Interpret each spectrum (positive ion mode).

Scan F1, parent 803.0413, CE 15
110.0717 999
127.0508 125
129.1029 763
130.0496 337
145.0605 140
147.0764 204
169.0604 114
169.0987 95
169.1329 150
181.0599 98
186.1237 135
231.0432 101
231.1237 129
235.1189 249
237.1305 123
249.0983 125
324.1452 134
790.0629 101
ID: Fragments with one fitting formula: 147.0764 C5H11N2O3+, 145.0605 C5H9N2O3+, 130.0496 C5H8NO3+. No formula scored well. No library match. The spectrum may be mixed. It comes off at 9.7 min.

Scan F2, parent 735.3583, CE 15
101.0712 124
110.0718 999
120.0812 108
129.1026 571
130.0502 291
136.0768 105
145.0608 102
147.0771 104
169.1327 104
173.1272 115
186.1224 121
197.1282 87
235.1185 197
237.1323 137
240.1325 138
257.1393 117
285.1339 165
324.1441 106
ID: Fragments with one fitting formula: 145.0608 C5H9N2O3+, 136.0768 C8H10NO+, 130.0502 C5H8NO3+, 120.0812 C8H10N+, 101.0712 C4H9N2O+. Candidate ion formulas, none certain: C27H55N6O17+ 0.23. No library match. The spectrum may be mixed. It comes off at 9.7 min.

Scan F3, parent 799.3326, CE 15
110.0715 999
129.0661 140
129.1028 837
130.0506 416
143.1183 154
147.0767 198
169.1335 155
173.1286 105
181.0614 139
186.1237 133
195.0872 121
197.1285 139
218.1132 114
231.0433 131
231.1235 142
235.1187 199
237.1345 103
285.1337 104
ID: Fragments with one fitting formula: 130.0506 C5H8NO3+. No formula scored well. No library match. The spectrum may be mixed. It comes off at 9.8 min.

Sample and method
MS platform: Waters SYNAPT G2-S
